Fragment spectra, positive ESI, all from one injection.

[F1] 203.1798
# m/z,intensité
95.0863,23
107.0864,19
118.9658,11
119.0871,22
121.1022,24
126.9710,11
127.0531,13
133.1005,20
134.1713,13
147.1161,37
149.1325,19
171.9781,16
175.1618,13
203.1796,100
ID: Best ion formula, uncertain: C15H23+. Elutes at 11.3 min.

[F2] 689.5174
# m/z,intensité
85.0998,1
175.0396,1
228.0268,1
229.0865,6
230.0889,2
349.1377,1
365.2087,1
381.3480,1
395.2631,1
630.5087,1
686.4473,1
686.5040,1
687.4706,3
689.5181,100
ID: Unknown. Elutes at 11.3 min.

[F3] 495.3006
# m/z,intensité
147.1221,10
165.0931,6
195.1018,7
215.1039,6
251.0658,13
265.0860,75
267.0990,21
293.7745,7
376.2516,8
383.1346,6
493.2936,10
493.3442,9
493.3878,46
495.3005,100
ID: Ion formula C29H45NaO3P+; adduct and structure open. Another ion of the same compound would help confirm this. Elutes at 11.4 min.

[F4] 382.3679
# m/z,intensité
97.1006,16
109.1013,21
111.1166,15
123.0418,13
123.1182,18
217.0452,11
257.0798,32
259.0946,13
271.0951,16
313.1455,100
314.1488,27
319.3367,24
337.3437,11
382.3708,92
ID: Low-mass fragments fit 111.1166 C8H15+, 109.1013 C8H13+, 97.1006 C7H13+. Elutes at 11.4 min.

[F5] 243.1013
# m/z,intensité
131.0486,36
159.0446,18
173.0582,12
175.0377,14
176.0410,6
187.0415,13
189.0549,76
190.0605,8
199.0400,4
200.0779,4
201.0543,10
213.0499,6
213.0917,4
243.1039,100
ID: Neutral losses: C3H6 to 201.0543, C5H8 to 175.0377. Tentative formulas, best first: C15H15O3+ (44% of fragment height). Assuming C15H15O3+: assigned ions: 213.0917 C14H13O2+, 201.0543 C12H9O3+, 189.0549 C11H9O3+, 159.0446 C10H7O2+, 131.0486 C9H7O+. Elutes at 11.4 min.

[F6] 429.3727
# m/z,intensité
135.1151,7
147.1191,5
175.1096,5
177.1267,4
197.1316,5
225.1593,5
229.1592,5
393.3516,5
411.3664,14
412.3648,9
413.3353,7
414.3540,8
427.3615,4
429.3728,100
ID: Ion formula C29H49O2+; adduct and structure open. Elutes at 11.4 min.

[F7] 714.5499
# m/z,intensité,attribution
250.2529,9,C17H32N+
262.2529,100,C18H32N+
263.2556,17,
280.2641,10,C18H34NO+
516.4766,11,C34H62NO2+
534.4883,23,C34H64NO3+
535.4863,9,C38H63O+
696.5389,25,C40H74NO8+ loss of H2O
697.5427,13,
698.5426,4,
ID: A weak lead: HexCer 34:2;O3, C40H75NO9, [M+H]+. Confidence 0.53. Elutes at 11.4 min.

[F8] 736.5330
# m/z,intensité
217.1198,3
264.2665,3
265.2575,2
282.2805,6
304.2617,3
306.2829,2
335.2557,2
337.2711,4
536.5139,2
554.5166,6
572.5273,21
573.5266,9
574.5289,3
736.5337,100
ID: Best ion formula, uncertain: C40H75NNaO9+. A better scan would help confirm this. Elutes at 11.4 min.

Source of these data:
Organism: Citrus sinensis
Mass spectrometer: maXis 4G
Preparation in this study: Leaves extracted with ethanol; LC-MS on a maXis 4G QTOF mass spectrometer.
Method: maXis 4G LC-MS
Material: leaf
Extract: ethanol
Title: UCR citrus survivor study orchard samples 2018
